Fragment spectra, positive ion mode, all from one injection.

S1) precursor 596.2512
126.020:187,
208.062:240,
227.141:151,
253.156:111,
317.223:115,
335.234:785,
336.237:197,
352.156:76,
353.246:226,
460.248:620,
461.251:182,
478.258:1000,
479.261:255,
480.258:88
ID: Best ion formula, uncertain: C26H46NO10S2+. tR 225 s.

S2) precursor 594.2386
126.020:235 C2H8NO3S+,
208.063:296 C7H14NO4S+,
227.142:195 C16H19O+,
229.156:81,
253.158:107 C18H21O+,
317.225:160 C24H29+,
335.236:903 C24H31O+,
336.240:204,
353.246:243 C24H33O2+,
354.251:78,
460.250:698 C22H38NO9+,
461.255:182,
478.261:1000 C22H40NO10+,
479.264:287
ID: C26H44NO10S2+; most likely C26H43NO10S2 as [M+H]+. No structure assigned. Likely class: Steroids and steroid derivatives. Estimated probability 0.86. tR 226 s.
Chance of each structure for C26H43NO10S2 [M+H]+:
  CC(CCC(=O)NCCS(=O)(=O)O)C1CCC2C3C(=O)CC4CC(OS(=O)(=O)O)CCC4(C)C3CC(O)C12C (in silico) 0.04
  CC(CCC(=O)NCCS(=O)(=O)O)C1CCC2C3C(OS(=O)(=O)O)CC4CC(=O)CCC4(C)C3CC(O)C12C (in silico) 0.03
  CC(CCC(=O)NCCS(=O)(=O)O)C1CCC2C3C(O)CC4CC(=O)CCC4(C)C3CC(OS(=O)(=O)O)C12C (in silico) 0.03
  not listed 0.90

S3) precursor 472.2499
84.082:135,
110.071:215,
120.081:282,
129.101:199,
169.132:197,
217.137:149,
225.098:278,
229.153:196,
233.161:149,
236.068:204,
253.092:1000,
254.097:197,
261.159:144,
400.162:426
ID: Small ions: 120.081 C8H10N+, 110.071 C5H8N3+. tR 227 s.

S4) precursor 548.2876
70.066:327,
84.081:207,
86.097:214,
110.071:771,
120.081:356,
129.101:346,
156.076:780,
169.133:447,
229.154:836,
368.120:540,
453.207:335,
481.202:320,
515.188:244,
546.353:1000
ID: Small ions: 156.076 C6H10N3O2+, 120.081 C8H10N+, 84.081 C5H10N+, 70.066 C4H8N+. tR 235 s.

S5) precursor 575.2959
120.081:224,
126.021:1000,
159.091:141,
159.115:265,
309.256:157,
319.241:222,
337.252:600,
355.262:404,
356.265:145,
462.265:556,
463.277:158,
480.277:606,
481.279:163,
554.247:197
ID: Small ions: 159.115 C12H15+, 159.091 C10H11N2+, 120.081 C8H10N+. tR 237 s.

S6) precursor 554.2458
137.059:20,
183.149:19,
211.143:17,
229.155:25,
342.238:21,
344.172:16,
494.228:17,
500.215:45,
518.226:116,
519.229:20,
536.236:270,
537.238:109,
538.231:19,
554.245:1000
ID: No annotation. tR 238 s.

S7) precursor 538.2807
120.080:64 C8H10N+,
126.022:83 C2H8NO3S+,
148.003:1000,
337.252:53,
395.256:74,
413.267:90,
484.246:151,
502.260:265,
503.259:72,
518.222:79,
520.265:164,
521.266:58,
536.237:131,
538.275:140 C26H45NNaO7S+ precursor
ID: C26H45NNaO7S+; most likely C26H45NO7S as [M+Na]+. No structure assigned. Likely class: Steroids and steroid derivatives. Estimated probability 0.97. tR 242 s.
Chance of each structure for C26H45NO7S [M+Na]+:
  taurohyocholic acid, CC(CCC(=O)NCCS(=O)(=O)O)C1CCC2C3C(O)C(O)C4CC(O)CCC4(C)C3CCC12C 0.30
  CC(CCC(=O)NCCS(=O)(=O)O)C1CCC2C3C(O)CC4CC(O)CCC4(C)C3C(O)CC12C 0.04
  CC(CCC(=O)NCCS(=O)(=O)O)C1CCC2C3CC(O)C4CC(O)CCC4(C)C3CC(O)C12C 0.04
  not listed 0.62

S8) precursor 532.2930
126.021:604 C2H8NO3S+,
159.117:130,
197.132:158 C15H17+,
199.148:127 C15H19+,
208.063:307 C7H14NO4S+,
227.145:176 C13H23OS+,
253.194:155 C19H25+,
307.240:178 C23H31+,
335.236:562 C24H31O+,
336.239:196,
460.253:747 C26H38NO4S+,
461.255:250,
478.263:1000,
479.265:380
ID: C26H46NO8S+; most likely C26H45NO8S as [M+H]+. No structure assigned. Likely class: Steroids and steroid derivatives. Estimated probability 0.90. tR 244 s.
Chance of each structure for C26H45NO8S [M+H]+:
  CC(CC(O)C(=O)NCCS(=O)(=O)O)C1CCC2C3C(O)CC4CC(O)CCC4(C)C3CC(O)C12C 0.45
  CC(CC(O)C(=O)NCCS(=O)(=O)O)C1CC(O)C2C3C(O)CC4CC(O)CCC4(C)C3CCC12C 0.07
  not listed 0.48

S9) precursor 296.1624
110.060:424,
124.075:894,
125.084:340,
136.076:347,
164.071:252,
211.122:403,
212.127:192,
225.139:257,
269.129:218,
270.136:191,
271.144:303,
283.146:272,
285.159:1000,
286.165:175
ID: Small ions: 136.076 C8H10NO+, 110.060 C6H8NO+. tR 247 s.

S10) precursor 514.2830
126.021:750 C2H8NO3S+,
208.062:237 C7H14NO4S+,
211.148:153 C16H19+,
227.142:233 C16H19O+,
229.157:232 C16H21O+,
243.175:303,
335.236:717 C24H31O+,
336.239:203,
353.246:1000 C24H33O2+,
354.251:309,
371.259:169 C21H39O3S+,
460.251:213 C26H38NO4S+,
478.261:513 C26H40NO5S+,
479.267:235
ID: Tentatively 7-oxo-taurodeoxycholate, CC(CCC(=O)NCCS(=O)(=O)O)C1CCC2C3C(=O)CC4CC(O)CCC4(C)C3CC(O)C12C (C26H43NO7S, [M+H]+). Likely class: Steroids and steroid derivatives. Estimated probability 0.66. tR 248 s.
Chance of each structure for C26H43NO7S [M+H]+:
  7-oxo-taurodeoxycholate, CC(CCC(=O)NCCS(=O)(=O)O)C1CCC2C3C(=O)CC4CC(O)CCC4(C)C3CC(O)C12C 0.66
  not listed 0.34

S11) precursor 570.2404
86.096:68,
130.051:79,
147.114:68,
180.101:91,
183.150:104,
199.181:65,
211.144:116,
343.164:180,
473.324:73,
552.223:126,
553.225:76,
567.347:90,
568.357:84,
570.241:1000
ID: Small ions: 86.096 C5H12N+. tR 249 s.

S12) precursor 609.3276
124.076:61 C7H10NO+,
164.070:41 C9H10NO2+,
180.102:1000 C10H14NO2+,
181.105:139,
182.080:88 C9H12NO3+,
287.139:48 C16H19N2O3+,
303.170:521 C17H23N2O3+,
304.173:96,
317.146:34,
339.233:47,
484.244:222,
485.246:60
ID: C33H45N4O7+; most likely C33H44N4O7 as [M+H]+. No structure assigned. Likely class: Tetrapyrroles and derivatives. Estimated probability 0.86. tR 271 s.
Chance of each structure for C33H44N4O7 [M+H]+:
  CCC1=C(C)C(Cc2[nH]c(Cc3[nH]c(CC4NC(=O)C(C)=C4CCO)c(C)c3CCC(=O)O)c(CCC(=O)O)c2C)NC1=O 0.30
  CC=C1C(=O)NC(Cc2[nH]c(Cc3[nH]c(=CC4NC(=O)C(C)C4CC)c(=CO)c3CCC(=O)O)c(CCC(=O)O)c2C)C1C 0.04
  CCC1C(=O)NC(Cc2[nH]c(Cc3[nH]c(C=C4NC(=O)C(C)C4CC)c(C)c3CCC(=O)O)c(CCC(=O)O)c2C)C1=CO 0.04
  not listed 0.62

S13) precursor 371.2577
119.085:362 C9H11+,
133.100:321 C10H13+,
145.100:431 C11H13+,
147.116:291 C11H15+,
157.100:247 C12H13+,
159.116:417 C12H15+,
171.116:286 C13H15+,
173.132:323 C13H17+,
199.147:394 C15H19+,
213.162:528 C16H21+,
227.178:253 C17H23+,
254.201:294 C19H26+•,
355.262:1000,
371.258:730 C24H35O3+ precursor
ID: Composition C24H35O3+; not identified further. Likely class: Steroids and steroid derivatives. Estimated probability 1.00. tR 273 s.

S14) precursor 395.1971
124.074:52,
198.091:53 C13H12NO+,
212.105:115 C14H14NO+,
226.122:158 C15H16NO+,
254.118:59 C16H16NO2+,
255.088:34,
270.112:43 C16H16NO3+,
271.120:1000 C16H17NO3+•,
272.127:504 C16H18NO3+,
273.132:57,
281.190:35,
339.233:40,
356.266:46,
395.195:86 C23H27N2O4+ precursor
ID: Best ion formula, uncertain: C23H27N2O4+. Estimated probability 0.81. tR 275 s.

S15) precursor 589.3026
343.166:218 C19H23N2O4+,
344.171:74,
346.192:112,
348.207:195,
392.197:148,
405.206:76 C26H29O4+,
406.213:166,
421.236:238,
422.240:72,
464.218:1000,
465.223:878 C28H33O6+,
466.229:389,
467.235:107,
589.303:300 C33H41N4O6+ precursor
ID: C33H41N4O6+; most likely C33H40N4O6 as [M+H]+. No structure assigned. Likely class: Tetrapyrroles and derivatives. Estimated probability 0.87. tR 278 s.
Chance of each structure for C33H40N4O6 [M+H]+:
  CC=C1C(=CC2=NC(=Cc3[nH]c(CC4NC(=O)C(CC)=C4C)c(C)c3CCC(=O)O)C(CCC(=O)O)=C2C)NC(=O)C1C (in silico) 0.13
  not listed 0.87

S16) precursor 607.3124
148.076:305 C9H10NO+,
166.085:1000 C9H12NO2+,
167.088:64,
168.102:107,
180.101:198 C10H14NO2+,
273.160:185,
287.140:85,
291.171:377 C19H21N3+•,
292.172:110,
303.172:105 C22H23O+,
305.150:58,
357.146:61 C24H21O3+,
480.212:60 C26H30N3O6+,
482.230:116 C31H32NO4+
ID: C33H43N4O7+; most likely C33H42N4O7 as [M+H]+. No structure assigned. Likely class: Tetrapyrroles and derivatives. Estimated probability 0.70. tR 284 s.

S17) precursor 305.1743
123.079:116,
135.080:128 C9H11O+,
151.075:1000 C9H11O2+,
152.076:109,
175.073:103,
176.081:126,
177.090:262 C11H13O2+,
189.090:760 C12H13O2+,
190.094:110,
191.105:421 C12H15O2+,
203.106:268 C13H15O2+,
215.117:195,
224.124:235,
243.149:174
ID: C18H25O4+; most likely C18H24O4 as [M+H]+. No structure assigned. Estimated probability 0.88. tR 286 s.
Chance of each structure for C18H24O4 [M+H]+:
  CC(=CCCC1(C)CCc2cc(O)c(C)c(C)c2O1)C(=O)O (in silico) 0.17
  not listed 0.83

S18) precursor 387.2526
119.085:150 C9H11+,
133.100:236 C10H13+,
135.116:263 C10H15+,
145.101:217 C11H13+,
147.116:338 C11H15+,
149.131:155,
159.116:523 C12H15+,
161.132:303 C12H17+,
173.131:225 C13H17+,
177.127:148 C12H17O+,
199.147:207 C15H19+,
213.164:173 C16H21+,
337.253:175,
355.263:1000
ID: Composition C24H35O4+; not identified further. Likely class: Steroids and steroid derivatives. Estimated probability 0.99. tR 286 s.

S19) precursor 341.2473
107.086:255 C8H11+,
119.085:336 C9H11+,
133.101:304 C10H13+,
145.100:283 C11H13+,
147.114:311,
159.116:271 C12H15+,
171.117:712 C13H15+,
173.133:363,
185.131:323 C14H17+,
187.148:280 C14H19+,
199.147:326 C15H19+,
213.163:403 C16H21+,
281.226:313 C21H29+,
341.248:1000 C23H33O2+ precursor
ID: C23H33O2+; most likely C23H36O4 as [M+H-2H2O]+. No structure assigned. Likely class: Steroids and steroid derivatives. Estimated probability 0.84. tR 290 s.
Chance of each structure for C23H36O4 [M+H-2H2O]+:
  CC(CC(=O)O)C1CCC2C3C=CC4CC(O)CCC4(C)C3CC(O)C12C 0.08
  CC(CC(=O)O)C1C=CC2C3C(O)CC4CC(O)CCC4(C)C3CCC12C (in silico) 0.03
  not listed 0.89

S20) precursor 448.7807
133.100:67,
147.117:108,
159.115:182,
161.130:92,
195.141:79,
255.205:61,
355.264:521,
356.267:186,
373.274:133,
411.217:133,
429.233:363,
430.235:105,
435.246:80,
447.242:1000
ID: Small ions: 133.100 C10H13+. tR 291 s.

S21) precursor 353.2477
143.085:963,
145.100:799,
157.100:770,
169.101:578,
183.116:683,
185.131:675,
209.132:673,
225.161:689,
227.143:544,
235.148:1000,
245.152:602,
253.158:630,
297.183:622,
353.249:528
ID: Mass differences fit C4H8 to 297.183. Small ions: 169.101 C13H13+, 157.100 C12H13+, 143.085 C11H11+. tR 294 s.

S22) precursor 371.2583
105.070:181 C8H9+,
119.085:186 C9H11+,
133.101:399 C10H13+,
135.116:354 C10H15+,
145.100:297 C11H13+,
147.116:448 C11H15+,
149.131:208 C11H17+,
159.116:689 C12H15+,
161.132:384 C12H17+,
173.132:323 C13H17+,
199.147:253 C15H19+,
213.163:235 C16H21+,
337.253:222,
355.263:1000
ID: Composition C24H35O3+; not identified further. Likely class: Steroids and steroid derivatives. Estimated probability 1.00. tR 295 s.

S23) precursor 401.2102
121.063:62,
145.063:58,
168.173:76 C11H22N+,
222.185:1000 C14H24NO+,
223.189:162,
239.147:136,
246.186:93,
262.178:211 C16H24NO2+,
280.172:483 C16H26NOS+,
281.180:101 C16H27NOS+•,
298.182:72 C16H28NO2S+,
308.169:335,
309.167:61 C17H25O5+,
315.174:58 C15H27N2O3S+
ID: C19H33N2O5S+; most likely C19H32N2O5S as [M+H]+. No structure assigned. Likely class: Carboxylic acids and derivatives. This scan alone may not settle the call. Estimated probability 0.75. tR 300 s.

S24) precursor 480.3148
199.145:173,
209.132:215 C16H17+,
227.144:345 C13H23OS+,
317.224:510 C24H29+,
335.188:306,
335.237:1000,
336.240:339,
353.200:228 C19H31NO3S+•,
353.249:507 C21H37O2S+,
354.251:181,
426.281:291 C27H40NOS+,
444.291:399 C27H42NO2S+,
462.306:367,
463.300:175
ID: Likely CSCCNC(=O)CCC(C)C1CCC2C3C(=O)CC4CC(O)CCC4(C)C3CC(O)C12C (C27H45NO4S, [M+H]+). Likely class: Steroids and steroid derivatives. Estimated probability 0.73. tR 306 s.
Chance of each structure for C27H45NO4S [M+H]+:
  CSCCNC(=O)CCC(C)C1CCC2C3C(=O)CC4CC(O)CCC4(C)C3CC(O)C12C 0.73
  not listed 0.27

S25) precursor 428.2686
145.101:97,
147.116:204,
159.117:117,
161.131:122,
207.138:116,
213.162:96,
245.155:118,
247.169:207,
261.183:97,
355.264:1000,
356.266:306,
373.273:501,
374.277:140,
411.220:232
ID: Small ions: 161.131 C12H17+, 159.117 C12H15+, 147.116 C11H15+, 145.101 C11H13+. tR 312 s.

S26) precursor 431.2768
119.084:34,
147.117:47 C11H15+,
161.132:40 C12H17+,
247.170:42 C16H23O2+,
261.186:34,
355.263:234 C24H35O2+,
356.267:113,
373.273:115 C24H37O3+,
374.276:45,
401.237:33,
411.221:114,
419.248:40,
429.234:196,
431.277:1000 C24H40NaO5+ precursor
ID: Likely cholic acid, CC(CCC(=O)O)C1CCC2C3C(O)CC4CC(O)CCC4(C)C3CC(O)C12C or a close isomer (C24H40O5, [M+Na]+). Likely class: Steroids and steroid derivatives. Estimated probability 0.74. tR 312 s.

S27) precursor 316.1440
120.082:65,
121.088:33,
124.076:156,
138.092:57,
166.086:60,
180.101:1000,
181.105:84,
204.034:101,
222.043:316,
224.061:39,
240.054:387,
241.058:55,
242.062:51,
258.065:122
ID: Likely calcium adduct ion: CaC13H26NO5+. Estimated probability 0.51. tR 318 s.

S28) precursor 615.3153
146.056:65,
180.101:56 C10H14NO2+,
190.083:32,
202.083:399 C10H13NNaO2+,
203.086:44,
281.163:39,
303.169:31,
313.152:1000,
314.155:179,
325.152:484,
326.156:95,
367.162:39,
490.232:111,
615.315:440 C33H44N4NaO6+ precursor
ID: Likely Urobilinogen, CCC1=C(C)C(Cc2[nH]c(Cc3[nH]c(CC4NC(=O)C(C)=C4CC)c(C)c3CCC(=O)O)c(CCC(=O)O)c2C)NC1=O (C33H44N4O6, [M+Na]+). Likely class: Tetrapyrroles and derivatives. Estimated probability 0.72. tR 318 s.
Chance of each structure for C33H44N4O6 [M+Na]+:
  Urobilinogen, CCC1=C(C)C(Cc2[nH]c(Cc3[nH]c(CC4NC(=O)C(C)=C4CC)c(C)c3CCC(=O)O)c(CCC(=O)O)c2C)NC1=O 0.72
  CCC1=C(C)C(Cc2[nH]c(Cc3[nH]c(CC4NC(=O)C(CC)=C4C)c(C)c3CCC(=O)O)c(CCC(=O)O)c2C)NC1=O 0.08
  not listed 0.20

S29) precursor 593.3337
124.075:70 C7H10NO+,
180.101:1000 C10H14NO2+,
181.105:119,
303.170:600 C17H23N2O3+,
304.173:114,
343.165:149 C19H23N2O4+,
344.172:98,
468.250:111,
469.253:33
ID: Tentatively Urobilinogen, CCC1=C(C)C(Cc2[nH]c(Cc3[nH]c(CC4NC(=O)C(C)=C4CC)c(C)c3CCC(=O)O)c(CCC(=O)O)c2C)NC1=O (C33H44N4O6, [M+H]+). Likely class: Tetrapyrroles and derivatives. Estimated probability 0.65. tR 323 s.
Chance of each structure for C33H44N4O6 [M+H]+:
  Urobilinogen, CCC1=C(C)C(Cc2[nH]c(Cc3[nH]c(CC4NC(=O)C(C)=C4CC)c(C)c3CCC(=O)O)c(CCC(=O)O)c2C)NC1=O 0.65
  CCC1=C(C)C(Cc2[nH]c(Cc3[nH]c(CC4NC(=O)C(CC)=C4C)c(C)c3CCC(=O)O)c(CCC(=O)O)c2C)NC1=O 0.06
  not listed 0.29

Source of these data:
Organism: Mus musculus
Instrument: impact
Preparation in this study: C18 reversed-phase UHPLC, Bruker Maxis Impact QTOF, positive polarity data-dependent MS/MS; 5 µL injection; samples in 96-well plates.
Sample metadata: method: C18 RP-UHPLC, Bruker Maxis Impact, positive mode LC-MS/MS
